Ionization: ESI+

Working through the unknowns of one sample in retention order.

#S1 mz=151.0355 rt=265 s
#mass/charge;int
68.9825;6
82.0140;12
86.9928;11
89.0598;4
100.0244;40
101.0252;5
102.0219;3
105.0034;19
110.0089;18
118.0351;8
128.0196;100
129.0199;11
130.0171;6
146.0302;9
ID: Reads as magnesium adduct ion (MgC5H7N2O2+).

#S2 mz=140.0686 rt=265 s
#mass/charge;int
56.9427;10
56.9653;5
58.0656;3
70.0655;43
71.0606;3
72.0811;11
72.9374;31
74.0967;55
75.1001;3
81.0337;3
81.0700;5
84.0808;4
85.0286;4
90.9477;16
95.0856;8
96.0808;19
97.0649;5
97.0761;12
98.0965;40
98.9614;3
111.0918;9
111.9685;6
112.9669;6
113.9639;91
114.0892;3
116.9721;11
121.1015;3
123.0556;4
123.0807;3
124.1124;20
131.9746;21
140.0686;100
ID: Small ions: 72.0811 C4H10N+, 70.0655 C4H8N+. No formula scored well. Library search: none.

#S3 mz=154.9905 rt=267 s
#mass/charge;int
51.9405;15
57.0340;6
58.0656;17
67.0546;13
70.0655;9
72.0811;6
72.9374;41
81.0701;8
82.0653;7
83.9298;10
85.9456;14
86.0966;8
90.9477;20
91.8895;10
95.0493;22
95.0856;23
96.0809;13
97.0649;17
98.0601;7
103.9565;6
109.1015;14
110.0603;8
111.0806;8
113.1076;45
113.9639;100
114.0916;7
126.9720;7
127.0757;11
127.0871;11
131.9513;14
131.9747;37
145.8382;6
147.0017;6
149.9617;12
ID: Reads as iron adduct ion (FeC4H7N2O+).

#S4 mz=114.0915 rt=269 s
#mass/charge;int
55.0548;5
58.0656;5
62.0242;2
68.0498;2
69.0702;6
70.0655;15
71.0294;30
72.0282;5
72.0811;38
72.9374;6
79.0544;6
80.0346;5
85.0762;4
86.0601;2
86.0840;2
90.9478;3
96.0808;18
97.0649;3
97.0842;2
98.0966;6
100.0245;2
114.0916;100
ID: C6H12NO+; most likely C6H11NO as [M+H]+. No structure assigned.
Fragment ions: m/z 55.0548 C4H7+ (loss of C2H5NO); m/z 58.0656 C3H8N+ (loss of C3H4O); m/z 68.0498 C4H6N+ (loss of C2H6O); m/z 69.0702 C5H9+ (loss of CH3NO); m/z 70.0655 C4H8N+ (loss of C2H4O); m/z 72.0811 C4H10N+ (loss of C2H2O); m/z 79.0544 C6H7+ (loss of H2O + NH3); m/z 86.0601 C4H8NO+ (loss of C2H4); m/z 96.0808 C6H10N+ (loss of H2O); m/z 97.0649 C6H9O+ (loss of NH3); m/z 114.0916 C6H12NO+ (precursor)
Candidates for C6H11NO [M+H]+, with the chance of each: 3-iminohexan-2-one, CCCC(=N)C(C)=O 8%; 2-Acetylpyrrolidine, CC(=O)C1CCCN1 5%; 5-iminohexan-2-one, CC(=N)CCC(C)=O 3%; none of these 84%

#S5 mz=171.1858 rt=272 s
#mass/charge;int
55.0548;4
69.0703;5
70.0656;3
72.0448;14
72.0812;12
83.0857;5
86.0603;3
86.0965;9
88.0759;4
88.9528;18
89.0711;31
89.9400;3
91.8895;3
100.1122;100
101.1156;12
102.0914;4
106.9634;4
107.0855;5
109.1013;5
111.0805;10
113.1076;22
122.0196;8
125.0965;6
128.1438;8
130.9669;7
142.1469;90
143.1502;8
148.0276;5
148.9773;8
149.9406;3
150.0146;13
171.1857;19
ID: C10H23N2+; most likely C10H22N2 as [M+H]+. No structure assigned.
Fragment ions: m/z 69.0703 C5H9+; m/z 72.0812 C4H10N+ (loss of C6H13N); m/z 83.0857 C6H11+ (loss of C4H12N2); m/z 86.0965 C5H12N+ (loss of C5H11N); m/z 100.1122 C6H14N+ (loss of C4H9N); m/z 113.1076 C6H13N2+ (loss of C4H10); m/z 128.1438 C8H18N+ (loss of C2H5N); m/z 171.1857 C10H23N2+ (precursor)

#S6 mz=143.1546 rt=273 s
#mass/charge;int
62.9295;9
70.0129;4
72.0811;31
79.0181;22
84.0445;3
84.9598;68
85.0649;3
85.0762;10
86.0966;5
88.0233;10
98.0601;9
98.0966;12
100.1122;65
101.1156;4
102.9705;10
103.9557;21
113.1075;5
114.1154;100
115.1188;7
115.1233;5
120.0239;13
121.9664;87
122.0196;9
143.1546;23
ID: C8H19N2+; most likely C8H18N2 as [M+H]+. No structure assigned.

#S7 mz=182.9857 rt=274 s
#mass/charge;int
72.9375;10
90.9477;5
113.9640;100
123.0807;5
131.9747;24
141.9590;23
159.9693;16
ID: Reads as inorganic or metal-containing ion.

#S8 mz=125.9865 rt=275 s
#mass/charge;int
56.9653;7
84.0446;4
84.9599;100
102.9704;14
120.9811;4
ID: Reads as calcium adduct ion (CaC3H4NO2+).

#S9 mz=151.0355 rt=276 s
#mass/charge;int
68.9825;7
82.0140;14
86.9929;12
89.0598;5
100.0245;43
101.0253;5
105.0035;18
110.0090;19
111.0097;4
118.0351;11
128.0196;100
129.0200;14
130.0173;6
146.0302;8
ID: Reads as magnesium adduct ion (MgC5H7N2O2+).

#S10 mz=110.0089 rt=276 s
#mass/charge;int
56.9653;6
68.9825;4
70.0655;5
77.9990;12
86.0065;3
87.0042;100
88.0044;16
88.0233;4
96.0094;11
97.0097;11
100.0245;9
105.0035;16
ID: Reads as magnesium adduct ion (MgC3H4NO2+).

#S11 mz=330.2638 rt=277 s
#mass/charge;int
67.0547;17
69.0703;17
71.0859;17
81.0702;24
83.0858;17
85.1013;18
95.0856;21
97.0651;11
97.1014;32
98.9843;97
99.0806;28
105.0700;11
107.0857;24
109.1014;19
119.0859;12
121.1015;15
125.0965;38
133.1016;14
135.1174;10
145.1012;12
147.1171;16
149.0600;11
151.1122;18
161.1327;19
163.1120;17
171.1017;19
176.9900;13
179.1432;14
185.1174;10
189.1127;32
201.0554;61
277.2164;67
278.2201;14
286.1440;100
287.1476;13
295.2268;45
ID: C18H36NO4+; most likely C18H32O4 as [M+NH4]+. No structure assigned. A better scan would help confirm this.
Fragment ions: m/z 67.0547 C5H7+; m/z 69.0703 C5H9+; m/z 71.0859 C5H11+; m/z 81.0702 C6H9+; m/z 83.0858 C6H11+; m/z 85.1013 C6H13+; m/z 95.0856 C7H11+; m/z 97.0651 C6H9O+; m/z 97.1014 C7H13+; m/z 99.0806 C6H11O+; m/z 105.0700 C8H9+; m/z 107.0857 C8H11+; m/z 109.1014 C8H13+; m/z 119.0859 C9H11+; m/z 121.1015 C9H13+; m/z 125.0965 C8H13O+; m/z 133.1016 C10H13+; m/z 135.1174 C10H15+; m/z 145.1012 C11H13+; m/z 147.1171 C11H15+; m/z 149.0600 C9H9O2+; m/z 151.1122 C10H15O+; m/z 161.1327 C12H17+; m/z 163.1120 C11H15O+; m/z 171.1017 C9H15O3+; m/z 179.1432 C12H19O+; m/z 185.1174 C10H17O3+; m/z 189.1127 C9H17O4+; m/z 277.2164 C18H29O2+ (loss of 2 H2O + NH3); m/z 295.2268 C18H31O3+ (loss of H2O + NH3)

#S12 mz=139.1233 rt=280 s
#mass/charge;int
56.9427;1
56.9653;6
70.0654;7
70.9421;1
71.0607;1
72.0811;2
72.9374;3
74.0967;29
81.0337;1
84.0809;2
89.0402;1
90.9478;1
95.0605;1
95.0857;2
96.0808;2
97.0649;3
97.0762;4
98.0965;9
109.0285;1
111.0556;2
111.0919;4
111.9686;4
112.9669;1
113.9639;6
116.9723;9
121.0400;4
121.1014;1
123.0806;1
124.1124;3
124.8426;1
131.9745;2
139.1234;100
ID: Best ion formula, uncertain: C8H15N2+. The call may need more than this one scan.
Fragment ions: m/z 70.0654 C4H8N+ (loss of C4H7N); m/z 72.0811 C4H10N+ (loss of C4H5N); m/z 74.0967 C4H12N+ (loss of C4H3N); m/z 84.0809 C5H10N+ (loss of C3H5N); m/z 95.0605 C5H7N2+ (loss of C3H8); m/z 95.0857 C7H11+ (loss of CH4N2); m/z 96.0808 C6H10N+ (loss of C2H5N); m/z 97.0762 C5H9N2+ (loss of C3H6); m/z 98.0965 C6H12N+ (loss of C2H3N); m/z 111.0919 C6H11N2+ (loss of C2H4); m/z 139.1234 C8H15N2+ (precursor)

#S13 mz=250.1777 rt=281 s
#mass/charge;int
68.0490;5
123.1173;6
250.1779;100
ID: [M+Na]+ of C13H25NO2; a weak lead is 13-aminotridec-8-enoic acid, NCCCCC=CCCCCCCC(=O)O or something close to it. Class: Fatty Acyls. Another ion of the same compound would help confirm this.
Fragment ions: m/z 68.0490 C4H6N+; m/z 123.1173 C9H15+; m/z 250.1779 C13H25NNaO2+ (precursor)

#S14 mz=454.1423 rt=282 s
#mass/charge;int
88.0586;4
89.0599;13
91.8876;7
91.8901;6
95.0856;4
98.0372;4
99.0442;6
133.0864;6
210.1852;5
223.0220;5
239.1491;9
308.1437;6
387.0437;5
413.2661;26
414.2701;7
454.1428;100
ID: Best ion formula, uncertain: C26H22FNNaO4+. Another ion of the same compound would help confirm this.

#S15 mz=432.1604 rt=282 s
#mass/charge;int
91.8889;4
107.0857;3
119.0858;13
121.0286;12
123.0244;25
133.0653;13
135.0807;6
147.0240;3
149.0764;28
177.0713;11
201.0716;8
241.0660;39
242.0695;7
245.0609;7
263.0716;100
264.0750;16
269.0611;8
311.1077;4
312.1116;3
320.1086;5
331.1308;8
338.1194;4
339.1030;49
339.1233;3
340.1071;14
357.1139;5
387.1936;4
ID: Best ion formula, uncertain: C26H23FNO4+.
Fragment ions: m/z 119.0858 C9H11+; m/z 121.0286 C7H5O2+; m/z 123.0244 C7H4FO+; m/z 135.0807 C9H11O+; m/z 149.0764 C10H10F+; m/z 177.0713 C11H10FO+; m/z 201.0716 C13H10FO+; m/z 338.1194 C20H17FNO3+ (loss of C6H6O); m/z 357.1139 C23H17O4+ (loss of C3H6FN)
